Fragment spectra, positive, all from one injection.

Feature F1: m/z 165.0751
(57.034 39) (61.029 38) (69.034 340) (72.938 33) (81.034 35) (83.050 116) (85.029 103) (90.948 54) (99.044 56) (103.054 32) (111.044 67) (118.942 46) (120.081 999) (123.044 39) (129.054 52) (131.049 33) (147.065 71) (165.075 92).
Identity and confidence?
Low-mass fragments fit 99.044 C5H7O2+. No formula scored well. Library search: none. RT 2.0 min.

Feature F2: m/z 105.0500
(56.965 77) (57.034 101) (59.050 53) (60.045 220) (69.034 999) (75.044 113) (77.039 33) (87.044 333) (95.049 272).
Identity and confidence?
No formula scored well. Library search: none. RT 2.0 min.

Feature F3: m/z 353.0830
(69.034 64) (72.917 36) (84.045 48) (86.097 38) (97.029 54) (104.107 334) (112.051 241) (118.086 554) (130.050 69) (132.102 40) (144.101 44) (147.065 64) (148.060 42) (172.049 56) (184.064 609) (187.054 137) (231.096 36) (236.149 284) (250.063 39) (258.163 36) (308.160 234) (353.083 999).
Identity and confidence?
Low-mass fragments fit 132.102 C6H14NO2+, 130.050 C5H8NO3+, 118.086 C5H12NO2+, 104.107 C5H14NO+, 97.029 C5H5O2+, 86.097 C5H12N+, 84.045 C4H6NO+, 69.034 C4H5O+. Often a marker: 104.107 (choline); isomers are possible. No formula scored well. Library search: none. RT 1.8 min.

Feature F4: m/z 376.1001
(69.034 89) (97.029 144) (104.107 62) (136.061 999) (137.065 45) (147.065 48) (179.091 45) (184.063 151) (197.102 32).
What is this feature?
Best ion formula, uncertain: C12H19N5O7P+. RT 2.0 min.
Candidates for C12H18N5O7P [M+H]+, with the chance of each: CCOP(=O)(O)OCC1OC(n2cnc3c(N)ncnc32)C(O)C1O (0.12); other (0.88)
Peak formulas, by exact mass: 147.065 C6H11O4+; 136.061 C5H6N5+; 104.107 C5H14NO+; 97.029 C5H5O2+; 69.034 C4H5O+

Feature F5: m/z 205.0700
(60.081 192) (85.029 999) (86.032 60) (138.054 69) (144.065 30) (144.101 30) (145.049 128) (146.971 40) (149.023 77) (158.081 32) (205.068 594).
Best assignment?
Mass differences fit C2H4O2 to 145.049. Low-mass fragments fit 85.029 C4H5O2+. Often a marker: 85.029 (the acylcarnitine marker); isomers are possible. No formula scored well. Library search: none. RT 1.7 min.

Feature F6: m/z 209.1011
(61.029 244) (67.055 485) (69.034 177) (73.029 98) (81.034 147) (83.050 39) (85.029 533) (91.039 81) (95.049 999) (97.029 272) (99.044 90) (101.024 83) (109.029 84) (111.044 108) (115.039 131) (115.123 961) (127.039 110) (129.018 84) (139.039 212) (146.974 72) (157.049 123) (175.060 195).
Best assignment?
Likely formula C8H16O6 ([M+H]+, ion C8H17O6+). Likely class: Organooxygen compounds. RT 1.9 min.
Peak formulas, by exact mass: 175.060 C7H11O5+; 157.049 C7H9O4+; 139.039 C7H7O3+; 129.018 C5H5O4+; 127.039 C6H7O3+; 115.039 C5H7O3+; 111.044 C6H7O2+; 109.029 C6H5O2+; 101.024 C4H5O3+; 99.044 C5H7O2+; 97.029 C5H5O2+; 95.049 C6H7O+; 91.039 C3H7O3+; 85.029 C4H5O2+; 81.034 C5H5O+; 73.029 C3H5O2+; 69.034 C4H5O+; 67.055 C5H7+; 61.029 C2H5O2+

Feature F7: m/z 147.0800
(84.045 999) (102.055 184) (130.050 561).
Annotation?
No formula scored well. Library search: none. RT 1.8 min.

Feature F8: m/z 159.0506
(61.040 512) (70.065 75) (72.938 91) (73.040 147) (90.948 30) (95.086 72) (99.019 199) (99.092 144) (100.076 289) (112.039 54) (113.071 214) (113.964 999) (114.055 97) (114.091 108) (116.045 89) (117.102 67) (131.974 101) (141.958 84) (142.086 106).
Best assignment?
Likely formula C4H6N4O3 ([M+H]+, ion C4H7N4O3+). RT 1.8 min.

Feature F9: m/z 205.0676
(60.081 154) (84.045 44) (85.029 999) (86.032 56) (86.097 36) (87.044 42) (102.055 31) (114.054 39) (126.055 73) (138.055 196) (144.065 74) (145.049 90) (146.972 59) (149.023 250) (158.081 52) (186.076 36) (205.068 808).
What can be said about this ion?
[M+Na]+ of C6H14O6; probably Mannitol, OCC(O)C(O)C(O)C(O)CO or a near isomer. RT 1.9 min.
Candidates for C6H14O6 [M+Na]+, with the chance of each: Mannitol, OCC(O)C(O)C(O)C(O)CO (0.80); other (0.20)
Peak formulas, by exact mass: 205.068 C6H14NaO6+ precursor; 145.049 C6H9O4+; 87.044 C4H7O2+; 85.029 C4H5O2+

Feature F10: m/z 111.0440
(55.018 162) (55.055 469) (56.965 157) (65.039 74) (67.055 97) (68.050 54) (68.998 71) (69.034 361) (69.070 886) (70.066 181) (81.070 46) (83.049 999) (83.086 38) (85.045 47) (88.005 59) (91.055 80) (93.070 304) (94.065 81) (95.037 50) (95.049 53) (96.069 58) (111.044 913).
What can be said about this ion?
Mass differences fit CO to 83.049, C2H2O to 69.034. Low-mass fragments fit 95.049 C6H7O+, 83.049 C5H7O+, 69.034 C4H5O+, 67.055 C5H7+, 65.039 C5H5+, 55.055 C4H7+, 55.018 C3H3O+. No formula scored well. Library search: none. RT 2.0 min.

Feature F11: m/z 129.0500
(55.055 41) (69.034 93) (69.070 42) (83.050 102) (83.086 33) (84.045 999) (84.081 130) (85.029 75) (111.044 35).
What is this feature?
No formula scored well. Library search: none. RT 1.9 min.

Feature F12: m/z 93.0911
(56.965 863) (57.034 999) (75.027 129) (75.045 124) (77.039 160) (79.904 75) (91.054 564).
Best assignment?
No formula scored well. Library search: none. RT 1.9 min.

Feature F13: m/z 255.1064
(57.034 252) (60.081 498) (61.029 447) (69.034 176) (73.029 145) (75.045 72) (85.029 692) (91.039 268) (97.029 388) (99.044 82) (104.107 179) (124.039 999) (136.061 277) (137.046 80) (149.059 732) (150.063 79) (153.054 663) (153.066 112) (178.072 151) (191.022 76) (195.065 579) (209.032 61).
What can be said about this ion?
Best ion formula, uncertain: C9H19O8+. RT 1.9 min.

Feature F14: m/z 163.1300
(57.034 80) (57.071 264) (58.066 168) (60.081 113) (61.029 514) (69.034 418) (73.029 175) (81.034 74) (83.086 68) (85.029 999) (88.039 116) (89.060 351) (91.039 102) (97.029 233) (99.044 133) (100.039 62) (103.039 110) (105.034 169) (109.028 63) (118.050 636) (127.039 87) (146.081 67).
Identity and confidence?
Low-mass fragments fit 89.060 C4H9O2+. Often a marker: 89.060 (polyethylene glycol unit); isomers are possible. No formula scored well. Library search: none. RT 1.8 min.

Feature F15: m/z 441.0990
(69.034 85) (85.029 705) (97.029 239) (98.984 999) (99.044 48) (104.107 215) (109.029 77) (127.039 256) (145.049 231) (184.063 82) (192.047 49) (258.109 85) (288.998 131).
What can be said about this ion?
Likely formula C12H25O15P ([M+H]+, ion C12H26O15P+). RT 1.9 min.
Peak formulas, by exact mass: 145.049 C6H9O4+; 127.039 C6H7O3+; 109.029 C6H5O2+; 99.044 C5H7O2+; 98.984 H4O4P+; 97.029 C5H5O2+; 85.029 C4H5O2+; 69.034 C4H5O+

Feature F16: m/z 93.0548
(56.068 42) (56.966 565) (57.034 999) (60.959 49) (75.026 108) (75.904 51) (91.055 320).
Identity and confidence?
Tentatively Glycerol, OCC(O)CO (C3H8O3, [M+H]+). Likely class: Organooxygen compounds. This scan alone may not settle the call. RT 1.8 min.
Candidates for C3H8O3 [M+H]+, with the chance of each: Glycerol, OCC(O)CO (0.61); propane-1,1,2-triol, CC(O)C(O)O (0.07); propane-1,2,2-triol, CC(O)(O)CO (0.03); other (0.29)
Peak formulas, by exact mass: 57.034 C3H5O+

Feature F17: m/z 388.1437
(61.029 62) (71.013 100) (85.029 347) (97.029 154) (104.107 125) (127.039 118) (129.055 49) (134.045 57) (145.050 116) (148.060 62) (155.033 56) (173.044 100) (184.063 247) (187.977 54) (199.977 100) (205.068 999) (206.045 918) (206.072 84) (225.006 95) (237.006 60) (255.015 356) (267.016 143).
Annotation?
Best ion formula, uncertain: C13H26NO12+. RT 1.9 min.
Peak formulas, by exact mass: 206.045 C10H8NO4+; 173.044 C7H9O5+; 155.033 C7H7O4+; 145.050 C6H9O4+; 129.055 C6H9O3+; 127.039 C6H7O3+; 97.029 C5H5O2+; 85.029 C4H5O2+; 71.013 C3H3O2+; 61.029 C2H5O2+

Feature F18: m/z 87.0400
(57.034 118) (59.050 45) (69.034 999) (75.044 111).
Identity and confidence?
No formula scored well. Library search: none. RT 1.7 min.

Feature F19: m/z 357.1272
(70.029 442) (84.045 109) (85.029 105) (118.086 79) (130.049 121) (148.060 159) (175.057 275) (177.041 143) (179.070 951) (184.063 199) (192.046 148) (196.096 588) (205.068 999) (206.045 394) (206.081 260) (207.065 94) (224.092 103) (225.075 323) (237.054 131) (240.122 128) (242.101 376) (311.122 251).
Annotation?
Best ion formula, uncertain: C15H21N2O8+. RT 1.8 min.
Peak formulas, by exact mass: 242.101 C11H16NO5+; 240.122 C12H18NO4+; 225.075 C11H13O5+; 224.092 C11H14NO4+; 207.065 C11H11O4+; 206.081 C11H12NO3+; 206.045 C10H8NO4+; 196.096 C10H14NO3+; 184.063 C11H8N2O+•; 179.070 C10H11O3+; 177.041 C9H7NO3+•; 148.060 C5H10NO4+; 130.049 C5H8NO3+; 118.086 C5H12NO2+; 85.029 C4H5O2+; 84.045 C4H6NO+; 70.029 C3H4NO+

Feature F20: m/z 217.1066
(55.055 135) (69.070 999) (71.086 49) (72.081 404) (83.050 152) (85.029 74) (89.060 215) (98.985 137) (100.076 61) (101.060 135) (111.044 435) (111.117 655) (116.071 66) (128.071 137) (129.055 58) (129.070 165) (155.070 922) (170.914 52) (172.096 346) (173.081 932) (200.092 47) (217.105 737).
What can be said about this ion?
Best ion formula, uncertain: C10H17O5+. RT 1.9 min.
Candidates, with the chance of each: Lactone G (AA-DEG), O=C1CCCCC(=O)OCCOCCO1 as [M+H]+ (0.20); bis(2-hydroxyethyl) hexanedioate, O=C(CCCCC(=O)OCCO)OCCO as [M+H-H2O]+ (0.08); other (0.72)
Peak formulas, by exact mass: 217.105 C10H17O5+ precursor; 173.081 C8H13O4+; 155.070 C8H11O3+; 129.055 C6H9O3+; 111.117 C8H15+; 111.044 C6H7O2+; 101.060 C5H9O2+; 89.060 C4H9O2+; 85.029 C4H5O2+; 83.050 C5H7O+; 71.086 C5H11+; 69.070 C5H9+; 55.055 C4H7+

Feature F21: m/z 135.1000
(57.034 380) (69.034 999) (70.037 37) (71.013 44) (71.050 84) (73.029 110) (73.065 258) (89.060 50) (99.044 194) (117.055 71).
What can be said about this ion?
Low-mass fragments fit 89.060 C4H9O2+. No formula scored well. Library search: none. RT 1.7 min.

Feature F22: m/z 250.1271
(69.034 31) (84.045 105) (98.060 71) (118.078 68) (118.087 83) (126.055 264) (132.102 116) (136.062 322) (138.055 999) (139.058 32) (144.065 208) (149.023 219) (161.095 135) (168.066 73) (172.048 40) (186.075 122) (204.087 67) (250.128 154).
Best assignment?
Tentatively CCOC1OC(CO)C(O)C(O)C1NC(C)=O (C10H19NO6, [M+H]+). Likely class: Organooxygen compounds. RT 1.9 min.
Candidates for C10H19NO6 [M+H]+, with the chance of each: CCOC1OC(CO)C(O)C(O)C1NC(C)=O (0.63); other (0.37)
Peak formulas, by exact mass: 250.128 C10H20NO6+ precursor; 204.087 C8H14NO5+; 186.075 C8H12NO4+; 168.066 C8H10NO3+; 144.065 C6H10NO3+; 138.055 C7H8NO2+; 132.102 C6H14NO2+; 126.055 C6H8NO2+; 118.087 C5H12NO2+; 98.060 C5H8NO+; 84.045 C4H6NO+

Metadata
The study covers: Bacteria, Fungi
Instrument: Q Exactive Plus
Setting: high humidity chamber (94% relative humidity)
Material: building material coupon swab
Data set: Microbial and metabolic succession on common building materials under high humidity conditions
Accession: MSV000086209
